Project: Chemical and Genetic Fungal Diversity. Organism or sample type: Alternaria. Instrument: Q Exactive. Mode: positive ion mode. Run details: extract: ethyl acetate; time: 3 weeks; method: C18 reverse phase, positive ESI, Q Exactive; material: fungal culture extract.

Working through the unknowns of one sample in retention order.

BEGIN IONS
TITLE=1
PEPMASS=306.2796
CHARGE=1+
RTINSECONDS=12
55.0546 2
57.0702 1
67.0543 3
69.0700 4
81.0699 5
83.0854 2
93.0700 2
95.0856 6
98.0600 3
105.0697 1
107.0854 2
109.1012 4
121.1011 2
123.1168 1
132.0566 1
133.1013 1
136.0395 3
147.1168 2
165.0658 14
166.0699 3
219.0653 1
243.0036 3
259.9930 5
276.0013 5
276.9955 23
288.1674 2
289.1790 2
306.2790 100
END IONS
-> Tentative composition C20H36NO+.

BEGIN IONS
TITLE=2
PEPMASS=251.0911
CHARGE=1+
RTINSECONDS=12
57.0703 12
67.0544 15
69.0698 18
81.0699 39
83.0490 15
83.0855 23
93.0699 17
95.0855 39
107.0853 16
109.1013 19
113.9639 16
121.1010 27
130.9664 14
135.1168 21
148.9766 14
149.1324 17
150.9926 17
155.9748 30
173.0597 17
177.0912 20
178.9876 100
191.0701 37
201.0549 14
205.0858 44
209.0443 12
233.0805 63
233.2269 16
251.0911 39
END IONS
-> Composition C13H15O5+; not identified further. Estimated probability 0.98.
Chance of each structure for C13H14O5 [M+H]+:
Citrinin, CC1=C2C(=COC(C)C2C)C(=O)C(C(=O)O)=C1O, p=0.34
7-hydroxy-5,6-dimethoxy-3-prop-2-enyl-3H-2-benzofuran-1-one, C=CCC1OC(=O)c2c1cc(OC)c(OC)c2O, p=0.04
other, p=0.62

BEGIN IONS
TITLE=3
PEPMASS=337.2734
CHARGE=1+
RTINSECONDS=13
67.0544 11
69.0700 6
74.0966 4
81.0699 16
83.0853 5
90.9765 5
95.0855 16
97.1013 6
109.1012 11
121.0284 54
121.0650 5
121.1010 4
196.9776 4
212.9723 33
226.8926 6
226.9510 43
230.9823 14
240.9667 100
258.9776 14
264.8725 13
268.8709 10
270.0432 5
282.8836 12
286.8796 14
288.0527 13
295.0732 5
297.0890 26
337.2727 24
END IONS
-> Composition C21H37O3+; not identified further. This scan alone may not settle the call. Some main peaks are unassigned, so the spectrum may be mixed.

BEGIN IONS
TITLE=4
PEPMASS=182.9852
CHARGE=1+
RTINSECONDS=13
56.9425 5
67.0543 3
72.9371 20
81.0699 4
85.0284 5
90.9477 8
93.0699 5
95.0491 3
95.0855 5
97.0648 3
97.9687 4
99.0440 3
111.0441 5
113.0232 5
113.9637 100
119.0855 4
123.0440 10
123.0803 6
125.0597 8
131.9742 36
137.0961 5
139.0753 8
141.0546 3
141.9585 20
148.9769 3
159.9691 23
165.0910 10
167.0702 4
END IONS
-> Reads as iron adduct ion (FeC5H7N2O2+). This scan alone may not settle the call. Estimated probability 0.92.

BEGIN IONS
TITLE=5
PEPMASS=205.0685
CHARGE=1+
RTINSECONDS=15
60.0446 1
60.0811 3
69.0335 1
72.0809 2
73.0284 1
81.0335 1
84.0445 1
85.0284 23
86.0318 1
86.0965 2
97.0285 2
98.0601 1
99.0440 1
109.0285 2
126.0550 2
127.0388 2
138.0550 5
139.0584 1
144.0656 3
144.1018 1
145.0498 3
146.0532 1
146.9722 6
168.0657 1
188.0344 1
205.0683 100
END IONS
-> Likely Mannitol, OCC(O)C(O)C(O)C(O)CO or a close isomer (C6H14O6, [M+Na]+). Likely class: Organooxygen compounds. Estimated probability 0.89.
Chance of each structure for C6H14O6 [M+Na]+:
Mannitol, OCC(O)C(O)C(O)C(O)CO, p=0.89
other, p=0.11

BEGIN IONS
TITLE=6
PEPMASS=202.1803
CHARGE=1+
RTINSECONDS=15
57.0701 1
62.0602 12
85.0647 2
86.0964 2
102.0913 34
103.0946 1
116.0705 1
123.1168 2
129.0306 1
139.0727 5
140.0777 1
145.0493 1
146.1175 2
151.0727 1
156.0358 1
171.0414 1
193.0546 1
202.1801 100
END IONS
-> Likely 4-Hydroxy-1-(2-hydroxyethyl)-2,2,6,6-tetramethylpiperidine, CC1(C)CC(O)CC(C)(C)N1CCO (C11H23NO2, [M+H]+). Likely class: Piperidines. Estimated probability 0.77.
Chance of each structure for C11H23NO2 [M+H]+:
4-Hydroxy-1-(2-hydroxyethyl)-2,2,6,6-tetramethylpiperidine, CC1(C)CC(O)CC(C)(C)N1CCO, p=0.77
1-(2-hydroxyethyl)-2,2,5,6-tetramethylpiperidin-4-ol, CC1C(O)CC(C)(C)N(CCO)C1C, p=0.04
1-(2-hydroxyethyl)-2,2,5,5-tetramethylpiperidin-4-ol, CC1(C)CN(CCO)C(C)(C)CC1O, p=0.04
other, p=0.15

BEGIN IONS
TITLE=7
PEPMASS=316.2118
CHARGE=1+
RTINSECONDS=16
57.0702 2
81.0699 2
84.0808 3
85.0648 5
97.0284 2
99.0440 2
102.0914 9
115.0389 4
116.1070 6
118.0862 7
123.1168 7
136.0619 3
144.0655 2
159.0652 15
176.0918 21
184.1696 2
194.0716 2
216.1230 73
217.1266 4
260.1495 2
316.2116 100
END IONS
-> [M+H]+ of C16H29NO5; best candidate, uncertain: COC(=O)CCC(=O)OCCN1C(C)(C)CC(O)CC1(C)C. Estimated probability 0.64.
Chance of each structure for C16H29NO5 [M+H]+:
COC(=O)CCC(=O)OCCN1C(C)(C)CC(O)CC1(C)C, p=0.64
C=C(CC(=O)OC)OOCCN1C(C)(C)CC(O)CC1(C)C, p=0.06
COC(=O)CCC(=O)OCCN1C(C)(C)CCC(O)C1(C)C, p=0.03
other, p=0.27

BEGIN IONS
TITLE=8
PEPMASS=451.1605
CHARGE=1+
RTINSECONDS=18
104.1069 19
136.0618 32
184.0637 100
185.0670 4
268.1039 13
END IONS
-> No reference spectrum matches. Formula: undetermined. Fragments with one fitting formula: 136.0618 C5H6N5+, 104.1069 C5H14NO+. Often a marker: 136.0618 (protonated adenine), 104.1069 (choline); isomers are possible.

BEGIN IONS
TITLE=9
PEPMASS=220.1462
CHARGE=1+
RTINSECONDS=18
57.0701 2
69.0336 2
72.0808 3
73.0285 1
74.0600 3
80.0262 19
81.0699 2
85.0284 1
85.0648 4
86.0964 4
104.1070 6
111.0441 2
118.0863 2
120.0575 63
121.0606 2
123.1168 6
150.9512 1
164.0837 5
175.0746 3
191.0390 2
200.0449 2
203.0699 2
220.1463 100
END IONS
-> Likely formula C11H22ClNO ([M+H]+, ion C11H23ClNO+). Estimated probability 0.83.
Chance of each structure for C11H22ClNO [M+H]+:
CC1(C)CC(O)CC(C)(C)N1CCCl (in silico), p=0.17
other, p=0.83

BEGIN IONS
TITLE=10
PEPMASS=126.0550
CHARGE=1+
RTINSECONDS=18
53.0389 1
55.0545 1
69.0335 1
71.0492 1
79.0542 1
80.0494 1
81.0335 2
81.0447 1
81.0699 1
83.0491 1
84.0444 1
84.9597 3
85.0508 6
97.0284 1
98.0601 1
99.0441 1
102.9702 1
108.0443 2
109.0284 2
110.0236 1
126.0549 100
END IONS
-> Likely formula C6H7NO2 ([M+H]+, ion C6H8NO2+). Estimated probability 0.79.

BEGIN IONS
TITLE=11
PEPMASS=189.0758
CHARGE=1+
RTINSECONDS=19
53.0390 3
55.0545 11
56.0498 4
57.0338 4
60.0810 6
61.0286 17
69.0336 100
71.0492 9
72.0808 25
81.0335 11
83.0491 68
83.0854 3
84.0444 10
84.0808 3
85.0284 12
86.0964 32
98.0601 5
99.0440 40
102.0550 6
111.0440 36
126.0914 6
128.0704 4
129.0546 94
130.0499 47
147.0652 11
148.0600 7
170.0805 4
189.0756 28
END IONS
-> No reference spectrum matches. Formula: undetermined. Neutral losses: C2H2O to 147.0652, C2H4O2 to 129.0546. Fragments with one fitting formula: 130.0499 C5H8NO3+, 129.0546 C6H9O3+, 111.0440 C6H7O2+, 99.0440 C5H7O2+, 85.0284 C4H5O2+, 83.0491 C5H7O+, 69.0336 C4H5O+, 61.0286 C2H5O2+.

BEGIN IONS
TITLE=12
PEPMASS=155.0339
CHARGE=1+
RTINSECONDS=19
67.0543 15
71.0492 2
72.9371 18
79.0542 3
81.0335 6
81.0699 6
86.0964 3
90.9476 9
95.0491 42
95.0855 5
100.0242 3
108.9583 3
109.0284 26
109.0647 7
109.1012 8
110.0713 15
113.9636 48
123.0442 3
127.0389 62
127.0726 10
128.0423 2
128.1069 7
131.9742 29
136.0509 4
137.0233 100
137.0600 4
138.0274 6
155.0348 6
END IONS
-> Likely formula C7H6O4 ([M+H]+, ion C7H7O4+). Estimated probability 0.86.

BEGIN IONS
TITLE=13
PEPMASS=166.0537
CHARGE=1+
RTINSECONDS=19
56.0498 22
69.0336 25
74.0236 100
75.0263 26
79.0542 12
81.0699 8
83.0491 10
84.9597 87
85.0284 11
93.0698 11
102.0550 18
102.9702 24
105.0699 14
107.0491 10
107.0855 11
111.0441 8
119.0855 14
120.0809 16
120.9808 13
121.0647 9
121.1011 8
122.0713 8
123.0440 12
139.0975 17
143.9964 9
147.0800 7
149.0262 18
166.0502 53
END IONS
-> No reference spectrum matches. Formula: undetermined. Neutral losses: NH3 to 149.0262. Fragments with one fitting formula: 119.0855 C9H11+, 105.0699 C8H9+, 102.0550 C4H8NO2+, 93.0698 C7H9+, 74.0236 C2H4NO2+, 56.0498 C3H6N+.

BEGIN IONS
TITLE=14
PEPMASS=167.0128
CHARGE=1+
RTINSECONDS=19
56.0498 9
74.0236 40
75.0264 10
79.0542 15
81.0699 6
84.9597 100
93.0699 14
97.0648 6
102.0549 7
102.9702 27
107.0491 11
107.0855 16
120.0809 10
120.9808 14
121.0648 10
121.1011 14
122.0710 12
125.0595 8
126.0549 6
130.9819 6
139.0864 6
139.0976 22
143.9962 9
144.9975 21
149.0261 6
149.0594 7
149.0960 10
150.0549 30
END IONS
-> Reads as inorganic or metal-containing ion. This scan alone may not settle the call. Estimated probability 0.78.

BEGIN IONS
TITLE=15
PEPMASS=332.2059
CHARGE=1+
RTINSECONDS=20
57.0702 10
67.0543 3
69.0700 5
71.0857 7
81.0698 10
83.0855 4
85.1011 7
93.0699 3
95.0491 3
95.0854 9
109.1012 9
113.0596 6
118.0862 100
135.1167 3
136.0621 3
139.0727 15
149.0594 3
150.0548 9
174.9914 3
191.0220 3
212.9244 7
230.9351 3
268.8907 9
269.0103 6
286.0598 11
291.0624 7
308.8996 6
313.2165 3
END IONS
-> Tentative composition C16H30NO6+. This scan alone may not settle the call. Estimated probability 0.79.
